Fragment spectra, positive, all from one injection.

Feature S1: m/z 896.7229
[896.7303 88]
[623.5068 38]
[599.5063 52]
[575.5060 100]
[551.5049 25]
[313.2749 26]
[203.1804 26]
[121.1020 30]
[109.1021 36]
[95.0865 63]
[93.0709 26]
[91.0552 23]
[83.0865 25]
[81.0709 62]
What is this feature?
Fragments with one fitting formula: 121.1020 C9H13+, 109.1021 C8H13+, 95.0865 C7H11+, 93.0709 C7H9+, 91.0552 C7H7+, 83.0865 C6H11+, 81.0709 C6H9+. Often a marker: 91.0552 (benzyl or tropylium); isomers are possible. No confident formula. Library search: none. The spectrum may be mixed. tR 1238 s. Collision energy 25.

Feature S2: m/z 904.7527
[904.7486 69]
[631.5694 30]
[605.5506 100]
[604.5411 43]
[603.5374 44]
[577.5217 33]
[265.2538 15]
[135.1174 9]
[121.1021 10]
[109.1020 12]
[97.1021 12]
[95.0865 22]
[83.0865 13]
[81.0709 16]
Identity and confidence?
Tentative composition C57H100NaO6+. The spectrum may be mixed. tR 1240 s. Collision energy 25.

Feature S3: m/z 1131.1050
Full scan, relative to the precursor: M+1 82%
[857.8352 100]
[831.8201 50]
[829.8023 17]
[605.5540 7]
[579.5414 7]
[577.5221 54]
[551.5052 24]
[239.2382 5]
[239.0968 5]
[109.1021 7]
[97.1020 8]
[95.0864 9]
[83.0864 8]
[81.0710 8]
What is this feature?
Ion formula C73H144NO6+; adduct and structure open. tR 1133 s. Collision energy 25.

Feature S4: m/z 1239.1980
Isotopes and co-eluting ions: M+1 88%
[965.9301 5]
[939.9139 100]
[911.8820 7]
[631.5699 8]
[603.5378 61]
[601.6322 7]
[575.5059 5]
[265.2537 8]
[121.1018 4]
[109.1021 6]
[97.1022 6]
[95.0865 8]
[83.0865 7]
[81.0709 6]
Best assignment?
Fragments with one fitting formula: 109.1021 C8H13+, 97.1022 C7H13+, 95.0865 C7H11+, 83.0865 C6H11+, 81.0709 C6H9+. No confident formula. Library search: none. tR 1147 s. Collision energy 25.

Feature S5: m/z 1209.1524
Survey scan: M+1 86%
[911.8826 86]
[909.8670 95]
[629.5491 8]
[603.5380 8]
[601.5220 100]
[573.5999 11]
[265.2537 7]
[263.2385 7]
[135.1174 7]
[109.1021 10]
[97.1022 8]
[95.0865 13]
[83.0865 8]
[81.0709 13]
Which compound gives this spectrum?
Fragments with one fitting formula: 135.1174 C10H15+, 109.1021 C8H13+, 97.1022 C7H13+, 95.0865 C7H11+, 83.0865 C6H11+, 81.0709 C6H9+. No confident formula. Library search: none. tR 1131 s. Collision energy 25.

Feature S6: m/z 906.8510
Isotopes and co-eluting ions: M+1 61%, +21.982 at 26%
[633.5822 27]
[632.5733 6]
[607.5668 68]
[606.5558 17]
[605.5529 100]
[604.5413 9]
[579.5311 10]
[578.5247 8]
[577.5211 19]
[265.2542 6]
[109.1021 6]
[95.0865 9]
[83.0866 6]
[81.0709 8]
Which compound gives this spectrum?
Ion formula C57H112NO6+; adduct and structure open. tR 1170 s. Collision energy 25.

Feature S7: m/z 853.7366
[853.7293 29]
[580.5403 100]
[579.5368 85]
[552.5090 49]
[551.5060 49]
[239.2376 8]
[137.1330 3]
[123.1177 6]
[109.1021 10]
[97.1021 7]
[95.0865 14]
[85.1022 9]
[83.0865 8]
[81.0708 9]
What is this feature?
Fragments with one fitting formula: 123.1177 C9H15+, 109.1021 C8H13+, 97.1021 C7H13+, 95.0865 C7H11+, 85.1022 C6H13+, 83.0865 C6H11+, 81.0708 C6H9+. No confident formula. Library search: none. The spectrum may be mixed. tR 1208 s. Collision energy 25.

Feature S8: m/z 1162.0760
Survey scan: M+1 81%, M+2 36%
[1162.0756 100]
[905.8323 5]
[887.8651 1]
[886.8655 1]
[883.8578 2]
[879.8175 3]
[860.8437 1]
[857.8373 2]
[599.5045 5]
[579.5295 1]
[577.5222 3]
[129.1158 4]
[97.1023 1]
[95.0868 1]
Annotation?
Ion formula C75H142NaO6+; adduct and structure open. This ion alone may not settle the call. tR 1131 s. Collision energy 25.

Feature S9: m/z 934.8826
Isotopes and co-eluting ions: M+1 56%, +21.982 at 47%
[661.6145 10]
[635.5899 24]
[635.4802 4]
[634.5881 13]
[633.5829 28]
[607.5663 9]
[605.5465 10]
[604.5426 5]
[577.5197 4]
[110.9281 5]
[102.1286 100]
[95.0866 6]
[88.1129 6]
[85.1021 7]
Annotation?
Ion formula C59H116NO6+; adduct and structure open. Likely class: Glycerolipids. A better scan would help confirm this. tR 1184 s. Collision energy 25.
Peak formulas, by exact mass: 95.0866 = C7H11+ | 85.1021 = C6H13+

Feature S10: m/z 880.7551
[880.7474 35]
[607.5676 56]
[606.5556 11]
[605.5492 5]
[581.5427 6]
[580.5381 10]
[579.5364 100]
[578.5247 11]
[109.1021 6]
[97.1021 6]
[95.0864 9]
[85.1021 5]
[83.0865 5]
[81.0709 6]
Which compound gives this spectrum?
Fragments with one fitting formula: 109.1021 C8H13+, 97.1021 C7H13+, 95.0864 C7H11+, 83.0865 C6H11+, 81.0709 C6H9+. No confident formula. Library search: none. The spectrum may be mixed. tR 1145 s. Collision energy 25.

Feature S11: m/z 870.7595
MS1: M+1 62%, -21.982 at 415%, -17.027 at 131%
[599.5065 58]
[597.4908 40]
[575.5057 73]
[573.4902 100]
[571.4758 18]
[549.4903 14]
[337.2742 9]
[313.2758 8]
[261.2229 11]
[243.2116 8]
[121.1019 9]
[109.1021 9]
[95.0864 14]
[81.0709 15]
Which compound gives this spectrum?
Ion formula C55H100NO6+; adduct and structure open. tR 1238 s. Collision energy 25.

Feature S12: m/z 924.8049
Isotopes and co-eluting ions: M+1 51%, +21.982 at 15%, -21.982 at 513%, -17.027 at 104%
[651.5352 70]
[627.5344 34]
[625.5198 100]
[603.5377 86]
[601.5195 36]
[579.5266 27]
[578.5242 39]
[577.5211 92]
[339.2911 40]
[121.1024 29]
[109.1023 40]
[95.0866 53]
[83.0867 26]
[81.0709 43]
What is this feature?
Ion formula C59H106NO6+; adduct and structure open. tR 1266 s. Collision energy 25.
Peak formulas, by exact mass: 603.5377 = C39H71O4+ | 339.2911 = C21H39O3+ | 121.1024 = C9H13+ | 109.1023 = C8H13+ | 95.0866 = C7H11+ | 83.0867 = C6H11+ | 81.0709 = C6H9+

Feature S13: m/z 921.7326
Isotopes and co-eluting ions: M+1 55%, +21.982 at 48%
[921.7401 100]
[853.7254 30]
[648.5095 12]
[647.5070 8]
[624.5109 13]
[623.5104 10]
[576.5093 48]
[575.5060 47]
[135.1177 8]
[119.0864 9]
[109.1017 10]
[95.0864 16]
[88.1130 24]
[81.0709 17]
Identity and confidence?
Tentative composition C55H103KNaO6+. This ion alone may not settle the call. tR 1239 s. Collision energy 25.
Peak formulas, by exact mass: 921.7401 = C55H103KNaO6+ (precursor) | 576.5093 = C39H69K+• | 575.5060 = C35H68NaO4+ | 135.1177 = C10H15+ | 119.0864 = C9H11+ | 109.1017 = C8H13+ | 95.0864 = C7H11+ | 81.0709 = C6H9+

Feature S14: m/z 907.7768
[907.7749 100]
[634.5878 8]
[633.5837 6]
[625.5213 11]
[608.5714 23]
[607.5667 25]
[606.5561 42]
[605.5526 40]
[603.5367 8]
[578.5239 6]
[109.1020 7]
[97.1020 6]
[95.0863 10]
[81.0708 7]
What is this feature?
Ion formula C57H104NaO6+; adduct and structure open. The spectrum may be mixed. tR 1141 s. Collision energy 25.
Peak formulas, by exact mass: 907.7749 = C57H104NaO6+ (precursor) | 633.5837 = C39H78NaO4+ | 625.5213 = C39H70NaO4+ | 607.5667 = C37H76NaO4+ | 605.5526 = C37H74NaO4+ | 603.5367 = C37H72NaO4+ | 109.1020 = C8H13+ | 97.1020 = C7H13+ | 95.0863 = C7H11+ | 81.0708 = C6H9+

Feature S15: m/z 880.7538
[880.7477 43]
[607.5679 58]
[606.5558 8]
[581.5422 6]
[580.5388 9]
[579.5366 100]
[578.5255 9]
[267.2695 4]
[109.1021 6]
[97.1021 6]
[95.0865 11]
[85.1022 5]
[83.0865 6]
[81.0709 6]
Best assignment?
Fragments with one fitting formula: 109.1021 C8H13+, 97.1021 C7H13+, 95.0865 C7H11+, 85.1022 C6H13+, 83.0865 C6H11+, 81.0709 C6H9+. No confident formula. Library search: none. The spectrum may be mixed. tR 1179 s. Collision energy 25.

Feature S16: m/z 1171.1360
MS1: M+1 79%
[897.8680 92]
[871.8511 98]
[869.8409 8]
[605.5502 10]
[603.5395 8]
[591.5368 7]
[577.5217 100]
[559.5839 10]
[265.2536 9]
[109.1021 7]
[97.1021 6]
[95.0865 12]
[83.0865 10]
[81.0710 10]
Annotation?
Ion formula C76H148NO6+; adduct and structure open. tR 1135 s. Collision energy 25.

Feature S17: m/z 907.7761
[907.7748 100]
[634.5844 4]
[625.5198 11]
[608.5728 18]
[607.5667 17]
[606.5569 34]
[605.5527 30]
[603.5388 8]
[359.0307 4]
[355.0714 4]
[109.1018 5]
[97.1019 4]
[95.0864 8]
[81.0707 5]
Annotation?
Fragments with one fitting formula: 109.1018 C8H13+, 97.1019 C7H13+, 95.0864 C7H11+, 81.0707 C6H9+. No confident formula. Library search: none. The spectrum may be mixed. tR 1214 s. Collision energy 25.

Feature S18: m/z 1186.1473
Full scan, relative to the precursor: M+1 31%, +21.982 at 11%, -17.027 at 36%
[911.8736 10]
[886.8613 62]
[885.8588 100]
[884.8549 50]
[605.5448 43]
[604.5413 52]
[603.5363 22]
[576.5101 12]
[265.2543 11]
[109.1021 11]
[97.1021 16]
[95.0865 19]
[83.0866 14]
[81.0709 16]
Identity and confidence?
Tentative composition C76H149N2O6+. This ion alone may not settle the call. tR 1130 s. Collision energy 25.

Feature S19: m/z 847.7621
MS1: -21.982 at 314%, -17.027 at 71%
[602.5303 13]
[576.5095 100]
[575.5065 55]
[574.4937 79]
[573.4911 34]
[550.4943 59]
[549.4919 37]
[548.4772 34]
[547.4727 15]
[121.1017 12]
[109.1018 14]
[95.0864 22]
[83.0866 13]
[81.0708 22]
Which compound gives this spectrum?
Ion formula C53H100NO6+; adduct and structure open. The selected precursor is its M+1 isotope peak. tR 1145 s. Collision energy 25.

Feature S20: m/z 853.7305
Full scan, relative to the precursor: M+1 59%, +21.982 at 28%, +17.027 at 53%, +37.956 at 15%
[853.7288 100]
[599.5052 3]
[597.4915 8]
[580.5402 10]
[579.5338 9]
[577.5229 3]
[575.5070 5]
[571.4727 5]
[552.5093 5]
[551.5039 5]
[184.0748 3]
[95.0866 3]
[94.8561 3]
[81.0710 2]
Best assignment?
Tentative composition C53H98NaO6+. Likely class: Glycerolipids. tR 1276 s. Collision energy 25.
Peak formulas, by exact mass: 853.7288 = C53H98NaO6+ (precursor) | 599.5052 = C37H68NaO4+ | 597.4915 = C37H66NaO4+ | 571.4727 = C35H64NaO4+ | 551.5039 = C33H68NaO4+ | 184.0748 = C9H12O4+• | 95.0866 = C7H11+ | 81.0710 = C6H9+

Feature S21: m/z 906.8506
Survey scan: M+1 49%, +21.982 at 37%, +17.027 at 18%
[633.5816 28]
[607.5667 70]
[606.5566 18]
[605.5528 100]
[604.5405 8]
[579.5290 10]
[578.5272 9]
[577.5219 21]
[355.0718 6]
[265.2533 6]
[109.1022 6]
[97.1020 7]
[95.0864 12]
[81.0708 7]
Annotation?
Ion formula C57H112NO6+; adduct and structure open. tR 1193 s. Collision energy 25.

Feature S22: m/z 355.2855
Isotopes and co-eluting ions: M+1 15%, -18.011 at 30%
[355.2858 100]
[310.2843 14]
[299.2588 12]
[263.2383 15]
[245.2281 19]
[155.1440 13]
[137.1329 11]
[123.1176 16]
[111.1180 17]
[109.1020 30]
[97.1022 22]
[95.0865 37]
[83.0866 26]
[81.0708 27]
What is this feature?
Ion formula C21H39O4+; adduct and structure open. A better scan would help confirm this. tR 1173 s. Collision energy 25.
Peak formulas, by exact mass: 355.2858 = C21H39O4+ (precursor) | 263.2383 = C18H31O+ (C3H8O3 lost) | 245.2281 = C18H29+ (C3H10O4 lost) | 155.1440 = C10H19O+ | 137.1329 = C10H17+ | 123.1176 = C9H15+ | 111.1180 = C8H15+ | 109.1020 = C8H13+ | 97.1022 = C7H13+ | 95.0865 = C7H11+ | 83.0866 = C6H11+ | 81.0708 = C6H9+

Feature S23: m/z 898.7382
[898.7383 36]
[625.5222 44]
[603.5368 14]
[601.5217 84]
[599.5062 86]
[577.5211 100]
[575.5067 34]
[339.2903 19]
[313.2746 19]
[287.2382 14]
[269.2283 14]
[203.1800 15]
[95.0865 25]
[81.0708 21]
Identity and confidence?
Fragments with one fitting formula: 95.0865 C7H11+, 81.0708 C6H9+. No confident formula. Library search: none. The spectrum may be mixed. tR 1238 s. Collision energy 25.

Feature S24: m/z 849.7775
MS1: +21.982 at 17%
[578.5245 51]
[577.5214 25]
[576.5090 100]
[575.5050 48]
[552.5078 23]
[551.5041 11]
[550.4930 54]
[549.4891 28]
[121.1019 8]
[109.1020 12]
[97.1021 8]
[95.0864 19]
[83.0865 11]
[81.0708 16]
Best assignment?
Ion formula C53H102NO6+; adduct and structure open. The selected precursor is its M+1 isotope peak. tR 1174 s. Collision energy 25.

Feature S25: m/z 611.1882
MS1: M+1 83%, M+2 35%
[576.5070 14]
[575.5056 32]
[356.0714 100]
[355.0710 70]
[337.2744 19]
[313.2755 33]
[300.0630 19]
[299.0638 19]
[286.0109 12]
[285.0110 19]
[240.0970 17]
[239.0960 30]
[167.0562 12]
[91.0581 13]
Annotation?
No confident formula. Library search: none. tR 1209 s. Collision energy 25.

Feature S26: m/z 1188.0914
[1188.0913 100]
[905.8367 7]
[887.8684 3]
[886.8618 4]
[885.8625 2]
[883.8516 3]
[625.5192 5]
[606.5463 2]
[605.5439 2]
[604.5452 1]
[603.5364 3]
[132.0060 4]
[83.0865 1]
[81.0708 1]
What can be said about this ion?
Tentative composition C77H144NaO6+. tR 1130 s. Collision energy 25.
Peak formulas, by exact mass: 1188.0913 = C77H144NaO6+ (precursor) | 887.8684 = C62H111O2+ | 83.0865 = C6H11+ | 81.0708 = C6H9+

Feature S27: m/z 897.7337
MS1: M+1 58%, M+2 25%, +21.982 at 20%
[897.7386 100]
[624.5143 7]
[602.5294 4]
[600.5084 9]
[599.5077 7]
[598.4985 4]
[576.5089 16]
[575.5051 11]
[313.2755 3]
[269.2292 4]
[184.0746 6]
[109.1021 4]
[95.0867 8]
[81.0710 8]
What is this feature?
Fragments with one fitting formula: 109.1021 C8H13+, 95.0867 C7H11+, 81.0710 C6H9+. No confident formula. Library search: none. tR 1267 s. Collision energy 25.

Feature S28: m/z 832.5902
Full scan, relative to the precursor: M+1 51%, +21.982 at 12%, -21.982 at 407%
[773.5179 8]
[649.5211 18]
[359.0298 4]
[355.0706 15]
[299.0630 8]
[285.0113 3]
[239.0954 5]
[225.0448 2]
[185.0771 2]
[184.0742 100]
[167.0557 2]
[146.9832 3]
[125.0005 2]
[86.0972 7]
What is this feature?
Likely formula C48H82NO8P ([M+H]+, ion C48H83NO8P+). A better scan would help confirm this. tR 1265 s. Collision energy 25.
Peak formulas, by exact mass: 773.5179 = C45H74O8P+ (C3H9N lost) | 649.5211 = C36H74O7P+ (C12H9NO lost) | 184.0742 = C5H15NO4P+ | 86.0972 = C5H12N+

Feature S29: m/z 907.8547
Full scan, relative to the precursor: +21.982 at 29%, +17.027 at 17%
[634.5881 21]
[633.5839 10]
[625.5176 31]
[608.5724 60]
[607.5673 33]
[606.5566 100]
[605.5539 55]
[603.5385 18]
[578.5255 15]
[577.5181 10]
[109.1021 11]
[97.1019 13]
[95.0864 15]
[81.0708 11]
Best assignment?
Fragments with one fitting formula: 109.1021 C8H13+, 97.1019 C7H13+, 95.0864 C7H11+, 81.0708 C6H9+. No confident formula. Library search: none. tR 1180 s. Collision energy 25.

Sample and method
Instrument: Thermo Q Exactive Plus Orbitrap
Method: positive mode, reversed phase C18
Run type: pooled QC
Run details: chromatography: Reversed phase; ACQUITY UPLC CSH C18 (100 x 2.1mm,1.7um); material: Liver
Data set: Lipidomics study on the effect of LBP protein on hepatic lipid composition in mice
